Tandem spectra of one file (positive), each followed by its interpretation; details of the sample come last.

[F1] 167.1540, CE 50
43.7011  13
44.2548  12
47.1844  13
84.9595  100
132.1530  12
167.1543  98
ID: Likely inorganic or metal-containing ion. A better scan would help confirm this. Confidence 0.78. The spectrum may be mixed. It comes off at 661 s.

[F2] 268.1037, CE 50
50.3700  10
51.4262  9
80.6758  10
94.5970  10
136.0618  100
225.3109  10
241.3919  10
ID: The ion is C10H14N5O4+. A better scan would help confirm this. Confidence 0.97. It comes off at 661 s.
Peaks: 136.0618 = C5H6N5+
Candidates for C10H13N5O4 [M+H]+, with the chance of each: 2-(hydroxymethyl)-5-(2-imino-1H-purin-9-yl)oxolane-3,4-diol, N=c1nc2c(c[nH]1)ncn2C1OC(CO)C(O)C1O, p=0.14; Adenosine, Nc1ncnc2c1ncn2C1OC(CO)C(O)C1O, p=0.05; 2-(6-aminopurin-9-yl)oxane-3,4,5-triol, Nc1ncnc2c1ncn2C1OCC(O)C(O)C1O, p=0.04; none of these, p=0.77

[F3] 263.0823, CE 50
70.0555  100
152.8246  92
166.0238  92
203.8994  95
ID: The ion is C8H20KN2O3S+. This ion alone may not settle the call. Much of the strong signal is not assigned to this ion. It comes off at 661 s.

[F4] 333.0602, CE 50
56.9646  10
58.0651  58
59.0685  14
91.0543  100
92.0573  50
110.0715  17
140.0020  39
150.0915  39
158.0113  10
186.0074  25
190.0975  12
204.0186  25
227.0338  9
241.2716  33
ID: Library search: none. No formula scored well. By mass alone: 110.0715 C5H8N3+, 91.0543 C7H7+, 58.0651 C3H8N+. Commonly read as 110.0715 (histidine immonium), 91.0543 (benzyl or tropylium), though other structures fit. The spectrum may be mixed. It comes off at 662 s.

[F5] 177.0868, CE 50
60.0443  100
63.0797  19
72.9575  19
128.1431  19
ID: Ion formula probably C6H13N2O4+. Confidence 0.88. It comes off at 661 s.
Peaks: 60.0443 = C2H6NO+

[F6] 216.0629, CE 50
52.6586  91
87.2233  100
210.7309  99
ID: Ion formula probably C5H15NO6P+. A better scan would help confirm this. Much of the strong signal is not assigned to this ion. It comes off at 661 s.

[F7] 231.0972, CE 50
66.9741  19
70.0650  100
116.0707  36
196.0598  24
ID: [M+H]+ of C9H14N2O5; a weak lead is Aspartyl-proline, NC(CC(=O)O)C(=O)N1CCCC1C(=O)O or something close to it. Confidence 0.51. It comes off at 662 s.
Peaks: 196.0598 = C9H10NO4+ loss of H2O + NH3; 116.0707 = C5H10NO2+; 70.0650 = C4H8N+
Candidates for C9H14N2O5 [M+H]+, with the chance of each: Aspartyl-proline, NC(CC(=O)O)C(=O)N1CCCC1C(=O)O, p=0.37; none of these, p=0.63

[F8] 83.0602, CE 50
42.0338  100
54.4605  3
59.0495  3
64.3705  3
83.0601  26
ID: The ion is C4H7N2+. Confidence 0.99. It comes off at 662 s.
Peaks: 83.0601 = C4H7N2+ precursor; 42.0338 = C2H4N+ loss of C2H3N

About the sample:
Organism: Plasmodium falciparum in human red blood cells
Acquired on: Thermo Orbitrap Exploris 240
Material: red blood cells
Health: infected
Treatment: vehicle (DMSO)
Time: 8 h
Strain: PfD7-GFP
Run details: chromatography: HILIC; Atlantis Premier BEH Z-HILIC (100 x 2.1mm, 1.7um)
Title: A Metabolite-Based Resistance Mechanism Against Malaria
